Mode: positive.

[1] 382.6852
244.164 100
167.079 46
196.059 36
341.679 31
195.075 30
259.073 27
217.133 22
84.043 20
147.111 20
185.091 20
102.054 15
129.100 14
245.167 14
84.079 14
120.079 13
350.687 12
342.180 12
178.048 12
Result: By mass alone: 102.054 C4H8NO2+, 84.079 C5H10N+. tR 129 s.

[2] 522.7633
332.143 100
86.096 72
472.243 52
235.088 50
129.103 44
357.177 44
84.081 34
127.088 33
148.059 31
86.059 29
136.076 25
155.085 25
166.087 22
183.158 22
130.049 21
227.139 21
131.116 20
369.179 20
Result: By mass alone: 155.085 C12H11+, 129.103 C6H13N2O+, 86.096 C5H12N+, 86.059 C4H8NO+, 84.081 C5H10N+. Commonly read as 86.096 (leucine or isoleucine immonium), 84.081 (lysine or pipecolate immonium), though other structures fit. tR 119 s.

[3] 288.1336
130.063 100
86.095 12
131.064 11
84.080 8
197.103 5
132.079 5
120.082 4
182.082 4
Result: Best ion formula, uncertain: C15H18N3O3+. Estimated probability 0.55. tR 122 s.

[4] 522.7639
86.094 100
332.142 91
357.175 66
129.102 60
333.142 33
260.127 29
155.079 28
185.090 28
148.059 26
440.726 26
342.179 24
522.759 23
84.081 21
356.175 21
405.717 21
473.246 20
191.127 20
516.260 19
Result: By mass alone: 84.081 C5H10N+. Commonly read as 84.081 (lysine or pipecolate immonium), though other structures fit. tR 120 s.

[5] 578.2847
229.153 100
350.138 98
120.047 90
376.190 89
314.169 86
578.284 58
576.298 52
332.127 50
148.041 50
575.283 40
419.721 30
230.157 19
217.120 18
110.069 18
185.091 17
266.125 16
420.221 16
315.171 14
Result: Likely formula C24H43N5O9S ([M+H]+, ion C24H44N5O9S+). Estimated probability 0.84. tR 123 s.
Chance of each structure for C24H43N5O9S [M+H]+: 0.07 CC(C)CC(NC(=O)C1CCCN1C(=O)C(CCS(C)=O)NC(=O)C(NC(=O)C(N)C(C)O)C(C)O)C(=O)O (in silico); 0.03 CCC(C)C(NC(=O)C1CCCN1C(=O)C(CCS(C)=O)NC(=O)C(NC(=O)C(N)C(C)O)C(C)O)C(=O)O (in silico); 0.90 other

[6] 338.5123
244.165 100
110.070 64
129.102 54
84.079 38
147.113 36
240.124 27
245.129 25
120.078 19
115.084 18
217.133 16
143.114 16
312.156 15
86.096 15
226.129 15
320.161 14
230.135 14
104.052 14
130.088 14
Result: By mass alone: 86.096 C5H12N+, 84.079 C5H10N+. Commonly read as 84.079 (lysine or pipecolate immonium), though other structures fit. tR 123 s.

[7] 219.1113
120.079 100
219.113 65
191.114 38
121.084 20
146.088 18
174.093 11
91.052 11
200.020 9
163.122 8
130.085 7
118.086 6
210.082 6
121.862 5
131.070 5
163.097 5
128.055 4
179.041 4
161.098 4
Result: Composition C12H15N2O2+; not identified further. This scan alone may not settle the call. Some main peaks are unassigned, so the spectrum may be mixed. tR 117 s.

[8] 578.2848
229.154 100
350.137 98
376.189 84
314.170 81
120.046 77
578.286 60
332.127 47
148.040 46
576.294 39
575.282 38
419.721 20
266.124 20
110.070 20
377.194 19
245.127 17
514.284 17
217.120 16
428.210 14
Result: Likely formula C24H43N5O9S ([M+H]+, ion C24H44N5O9S+). Estimated probability 0.84. tR 121 s.
Chance of each structure for C24H43N5O9S [M+H]+: 0.07 CC(C)CC(NC(=O)C1CCCN1C(=O)C(CCS(C)=O)NC(=O)C(NC(=O)C(N)C(C)O)C(C)O)C(=O)O (in silico); 0.03 CCC(C)C(NC(=O)C1CCCN1C(=O)C(CCS(C)=O)NC(=O)C(NC(=O)C(N)C(C)O)C(C)O)C(=O)O (in silico); 0.90 other

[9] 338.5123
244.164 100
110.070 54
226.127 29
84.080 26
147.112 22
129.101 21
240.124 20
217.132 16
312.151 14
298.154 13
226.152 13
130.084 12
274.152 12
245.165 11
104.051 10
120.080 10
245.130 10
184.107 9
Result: By mass alone: 84.080 C5H10N+. Commonly read as 84.080 (lysine or pipecolate immonium), though other structures fit. tR 125 s.

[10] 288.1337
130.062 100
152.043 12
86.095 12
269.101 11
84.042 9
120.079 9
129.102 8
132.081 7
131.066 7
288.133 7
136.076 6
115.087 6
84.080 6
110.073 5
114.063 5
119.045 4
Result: Best ion formula, uncertain: C15H18N3O3+. This scan alone may not settle the call. Estimated probability 0.79. tR 124 s.

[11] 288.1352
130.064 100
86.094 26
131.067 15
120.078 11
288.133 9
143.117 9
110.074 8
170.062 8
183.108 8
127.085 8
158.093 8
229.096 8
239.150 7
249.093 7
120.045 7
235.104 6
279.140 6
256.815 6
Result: Best ion formula, uncertain: C15H18N3O3+. This scan alone may not settle the call. Estimated probability 0.77. tR 121 s.

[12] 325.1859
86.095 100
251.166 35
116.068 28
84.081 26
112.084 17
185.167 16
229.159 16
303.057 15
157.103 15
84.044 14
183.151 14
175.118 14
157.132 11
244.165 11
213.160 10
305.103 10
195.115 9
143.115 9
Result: By mass alone: 86.095 C5H12N+, 84.081 C5H10N+, 84.044 C4H6NO+. Commonly read as 86.095 (leucine or isoleucine immonium), 84.081 (lysine or pipecolate immonium), though other structures fit. tR 126 s.

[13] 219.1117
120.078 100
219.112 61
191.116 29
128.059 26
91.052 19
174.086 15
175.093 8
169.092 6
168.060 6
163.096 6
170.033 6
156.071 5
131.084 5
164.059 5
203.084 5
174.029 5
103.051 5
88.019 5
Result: Mass differences fit CO to 191.116. Composition C12H15N2O2+; not identified further. This scan alone may not settle the call. Some main peaks are unassigned, so the spectrum may be mixed. tR 115 s.

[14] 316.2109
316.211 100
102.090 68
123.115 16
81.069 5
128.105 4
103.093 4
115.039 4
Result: Composition C16H30NO5+; not identified further. This scan alone may not settle the call. tR 116 s.

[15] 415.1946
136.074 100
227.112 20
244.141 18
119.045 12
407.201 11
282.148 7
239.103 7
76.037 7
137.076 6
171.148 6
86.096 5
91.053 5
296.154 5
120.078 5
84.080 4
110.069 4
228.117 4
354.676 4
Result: Best ion formula, uncertain: C21H27N4O5+. This scan alone may not settle the call. Estimated probability 0.52. tR 124 s.

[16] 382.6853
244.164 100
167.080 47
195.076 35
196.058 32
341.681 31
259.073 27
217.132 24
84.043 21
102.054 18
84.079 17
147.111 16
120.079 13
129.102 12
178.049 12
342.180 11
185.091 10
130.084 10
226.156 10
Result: By mass alone: 102.054 C4H8NO2+, 84.079 C5H10N+. Commonly read as 84.079 (lysine or pipecolate immonium), though other structures fit. tR 128 s.

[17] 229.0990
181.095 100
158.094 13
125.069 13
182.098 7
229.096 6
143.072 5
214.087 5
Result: Mass differences fit CH4S to 181.095. [M+H]+ of C10H16N2O2S; a weak lead is cyclo(methionylpropyl), CSCCC1NC(=O)C2CCCN2C1=O or something close to it. Likely class: Carboxylic acids and derivatives. Estimated probability 0.64. tR 126 s.
Chance of each structure for C10H16N2O2S [M+H]+: 0.64 cyclo(methionylpropyl), CSCCC1NC(=O)C2CCCN2C1=O; 0.36 other

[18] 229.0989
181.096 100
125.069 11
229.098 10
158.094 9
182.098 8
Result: Mass differences fit CH4S to 181.096. [M+H]+ of C10H16N2O2S; a weak lead is cyclo(methionylpropyl), CSCCC1NC(=O)C2CCCN2C1=O or something close to it. Likely class: Carboxylic acids and derivatives. Estimated probability 0.64. tR 127 s.
Chance of each structure for C10H16N2O2S [M+H]+: 0.64 cyclo(methionylpropyl), CSCCC1NC(=O)C2CCCN2C1=O; 0.36 other

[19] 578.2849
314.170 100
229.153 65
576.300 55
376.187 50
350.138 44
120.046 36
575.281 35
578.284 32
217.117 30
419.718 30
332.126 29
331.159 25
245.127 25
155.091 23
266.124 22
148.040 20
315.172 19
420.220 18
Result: Likely formula C24H43N5O9S ([M+H]+, ion C24H44N5O9S+). Estimated probability 0.83. tR 124 s.
Chance of each structure for C24H43N5O9S [M+H]+: 0.07 CC(C)CC(NC(=O)C1CCCN1C(=O)C(CCS(C)=O)NC(=O)C(NC(=O)C(N)C(C)O)C(C)O)C(=O)O (in silico); 0.03 CCC(C)C(NC(=O)C1CCCN1C(=O)C(CCS(C)=O)NC(=O)C(NC(=O)C(N)C(C)O)C(C)O)C(=O)O (in silico); 0.90 other

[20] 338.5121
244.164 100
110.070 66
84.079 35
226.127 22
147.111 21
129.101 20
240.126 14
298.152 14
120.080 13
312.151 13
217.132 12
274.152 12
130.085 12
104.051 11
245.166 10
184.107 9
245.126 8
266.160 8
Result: Not annotated. tR 124 s.

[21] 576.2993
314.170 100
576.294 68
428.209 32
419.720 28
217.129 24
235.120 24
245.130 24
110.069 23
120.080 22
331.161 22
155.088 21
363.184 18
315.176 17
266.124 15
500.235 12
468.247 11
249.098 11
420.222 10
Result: Unknown. tR 116 s.

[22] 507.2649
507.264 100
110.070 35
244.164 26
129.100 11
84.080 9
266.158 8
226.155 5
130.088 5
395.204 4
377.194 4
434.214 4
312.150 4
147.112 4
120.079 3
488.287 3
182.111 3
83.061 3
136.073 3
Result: By mass alone: 84.080 C5H10N+, 83.061 C4H7N2+. Commonly read as 84.080 (lysine or pipecolate immonium), though other structures fit. tR 125 s.

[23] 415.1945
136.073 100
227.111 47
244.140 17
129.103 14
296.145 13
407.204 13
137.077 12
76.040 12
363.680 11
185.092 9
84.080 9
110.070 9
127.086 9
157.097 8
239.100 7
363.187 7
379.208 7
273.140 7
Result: Best ion formula, uncertain: C21H27N4O5+. This scan alone may not settle the call. Estimated probability 0.52. tR 123 s.

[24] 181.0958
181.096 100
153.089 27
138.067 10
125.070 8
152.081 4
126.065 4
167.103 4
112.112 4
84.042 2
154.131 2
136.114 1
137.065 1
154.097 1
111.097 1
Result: Best ion formula, uncertain: C9H13N2O2+. This scan alone may not settle the call. tR 129 s.

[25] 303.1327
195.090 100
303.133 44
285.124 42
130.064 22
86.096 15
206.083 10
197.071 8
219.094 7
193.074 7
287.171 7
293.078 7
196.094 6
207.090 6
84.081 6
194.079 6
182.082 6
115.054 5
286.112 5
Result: Best ion formula, uncertain: C16H19N2O4+. Estimated probability 0.56. tR 116 s.
Chance of each structure for C16H18N2O4 [M+H]+: 0.33 Aspergillspin B, OCC(O)C(O)CC(O)c1nccc2c1[nH]c1ccccc12; 0.67 other

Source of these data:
Organism listed for the study: Homo sapiens
Mass spectrometer: maXis
Material: culture supernatant
Extract: SPE, 100% methanol elution
Setting: anaerobic
Method: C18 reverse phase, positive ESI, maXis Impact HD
Medium: reinforced clostridial medium
Title: HMP cultures full set
